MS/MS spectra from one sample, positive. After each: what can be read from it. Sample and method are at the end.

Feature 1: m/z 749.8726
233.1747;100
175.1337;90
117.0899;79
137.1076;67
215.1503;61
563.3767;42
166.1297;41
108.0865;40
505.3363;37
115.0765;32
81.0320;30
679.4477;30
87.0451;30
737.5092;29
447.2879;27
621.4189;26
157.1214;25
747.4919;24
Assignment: Low-mass fragments fit 137.1076 C8H13N2+. Formula: undetermined. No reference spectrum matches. Eluted at 552 s.

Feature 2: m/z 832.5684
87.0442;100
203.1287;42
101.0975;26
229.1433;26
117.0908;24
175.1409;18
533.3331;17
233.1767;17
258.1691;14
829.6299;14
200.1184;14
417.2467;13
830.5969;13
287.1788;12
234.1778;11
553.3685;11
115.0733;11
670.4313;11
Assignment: Low-mass fragments fit 87.0442 C4H7O2+. Formula: undetermined. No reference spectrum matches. Eluted at 553 s.

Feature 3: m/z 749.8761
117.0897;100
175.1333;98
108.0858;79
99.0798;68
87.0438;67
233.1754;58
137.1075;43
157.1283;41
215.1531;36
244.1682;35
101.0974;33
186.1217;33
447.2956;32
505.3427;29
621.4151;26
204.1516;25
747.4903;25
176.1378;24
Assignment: Low-mass fragments fit 137.1075 C8H13N2+, 87.0438 C4H7O2+. Formula: undetermined. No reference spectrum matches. Eluted at 551 s.

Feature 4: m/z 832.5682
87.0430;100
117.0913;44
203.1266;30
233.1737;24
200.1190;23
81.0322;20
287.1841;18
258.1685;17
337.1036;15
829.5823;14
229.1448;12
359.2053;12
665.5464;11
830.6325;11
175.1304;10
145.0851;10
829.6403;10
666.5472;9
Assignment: Low-mass fragments fit 117.0913 C6H13O2+, 87.0430 C4H7O2+. Formula: undetermined. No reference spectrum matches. Eluted at 551 s.

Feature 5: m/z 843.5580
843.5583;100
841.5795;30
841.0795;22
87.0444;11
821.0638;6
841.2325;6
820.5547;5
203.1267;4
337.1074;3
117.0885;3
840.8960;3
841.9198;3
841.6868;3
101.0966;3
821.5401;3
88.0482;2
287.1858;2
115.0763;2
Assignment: Low-mass fragments fit 101.0966 C6H13O+, 87.0444 C4H7O2+. Formula: undetermined. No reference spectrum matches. Eluted at 550 s.

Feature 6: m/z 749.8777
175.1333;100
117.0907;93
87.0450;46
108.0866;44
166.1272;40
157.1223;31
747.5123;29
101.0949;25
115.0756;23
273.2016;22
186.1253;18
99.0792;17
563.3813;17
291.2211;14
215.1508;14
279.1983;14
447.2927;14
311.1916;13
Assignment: Low-mass fragments fit 157.1223 C9H17O2+, 115.0756 C6H11O2+. Formula: undetermined. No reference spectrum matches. Eluted at 550 s.

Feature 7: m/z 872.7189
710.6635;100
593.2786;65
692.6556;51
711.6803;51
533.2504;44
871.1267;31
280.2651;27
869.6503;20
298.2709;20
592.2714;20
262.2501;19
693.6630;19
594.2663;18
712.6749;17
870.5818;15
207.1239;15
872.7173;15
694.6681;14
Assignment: Ion C50H98NO10+, likely [M+H]+ of C50H97NO10; structure open. Eluted at 554 s.

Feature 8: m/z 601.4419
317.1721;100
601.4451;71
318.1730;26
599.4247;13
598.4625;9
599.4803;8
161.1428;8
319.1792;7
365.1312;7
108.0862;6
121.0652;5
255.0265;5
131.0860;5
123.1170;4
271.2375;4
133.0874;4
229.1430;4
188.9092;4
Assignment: Ion formula probably C37H61O6+. This scan alone may not settle the call. Eluted at 547 s.

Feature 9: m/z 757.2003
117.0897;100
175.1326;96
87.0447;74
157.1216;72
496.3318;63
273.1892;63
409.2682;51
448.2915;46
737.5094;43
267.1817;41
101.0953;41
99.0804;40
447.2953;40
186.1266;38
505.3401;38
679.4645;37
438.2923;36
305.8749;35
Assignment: Low-mass fragments fit 99.0804 C6H11O+, 87.0447 C4H7O2+. Formula: undetermined. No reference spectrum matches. Eluted at 551 s.

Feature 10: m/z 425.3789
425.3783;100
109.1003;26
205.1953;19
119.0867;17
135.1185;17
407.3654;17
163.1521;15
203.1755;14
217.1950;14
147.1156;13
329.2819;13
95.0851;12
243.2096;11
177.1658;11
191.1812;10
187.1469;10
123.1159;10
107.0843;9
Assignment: The ion is C30H49O+. Eluted at 554 s.

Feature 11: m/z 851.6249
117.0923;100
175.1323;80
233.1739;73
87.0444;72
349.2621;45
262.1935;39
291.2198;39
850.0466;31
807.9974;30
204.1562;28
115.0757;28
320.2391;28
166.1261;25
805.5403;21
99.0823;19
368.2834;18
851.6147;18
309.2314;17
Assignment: Low-mass fragments fit 115.0757 C6H11O2+, 87.0444 C4H7O2+. Formula: undetermined. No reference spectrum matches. Eluted at 549 s.

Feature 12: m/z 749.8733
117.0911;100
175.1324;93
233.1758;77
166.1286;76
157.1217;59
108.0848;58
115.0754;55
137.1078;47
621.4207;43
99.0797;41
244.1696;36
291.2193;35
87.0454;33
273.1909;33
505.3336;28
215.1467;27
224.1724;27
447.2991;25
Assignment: Low-mass fragments fit 137.1078 C8H13N2+, 117.0911 C6H13O2+, 115.0754 C6H11O2+. Formula: undetermined. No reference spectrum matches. Eluted at 553 s.

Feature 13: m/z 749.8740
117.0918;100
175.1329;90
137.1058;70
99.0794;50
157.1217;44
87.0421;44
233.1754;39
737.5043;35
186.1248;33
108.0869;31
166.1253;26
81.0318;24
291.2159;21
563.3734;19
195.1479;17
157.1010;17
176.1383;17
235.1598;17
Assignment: Low-mass fragments fit 157.1010 C12H13+, 117.0918 C6H13O2+. Formula: undetermined. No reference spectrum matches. Eluted at 554 s.

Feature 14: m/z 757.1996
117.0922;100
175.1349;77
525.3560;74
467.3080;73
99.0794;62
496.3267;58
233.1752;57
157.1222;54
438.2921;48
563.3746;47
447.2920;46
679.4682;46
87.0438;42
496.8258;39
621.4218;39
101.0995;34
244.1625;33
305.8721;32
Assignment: Low-mass fragments fit 157.1222 C9H17O2+, 87.0438 C4H7O2+. Formula: undetermined. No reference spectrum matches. Eluted at 554 s.

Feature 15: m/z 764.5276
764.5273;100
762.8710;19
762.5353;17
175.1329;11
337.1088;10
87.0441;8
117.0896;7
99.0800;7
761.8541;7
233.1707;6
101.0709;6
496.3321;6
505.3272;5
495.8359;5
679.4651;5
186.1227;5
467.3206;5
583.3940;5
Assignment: Low-mass fragments fit 101.0709 C4H9N2O+, 87.0441 C4H7O2+. Formula: undetermined. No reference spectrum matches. Eluted at 548 s.

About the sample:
Species: Homo sapiens
Mass spectrometer: maXis
Material: feces
Project: Danone fermentation study
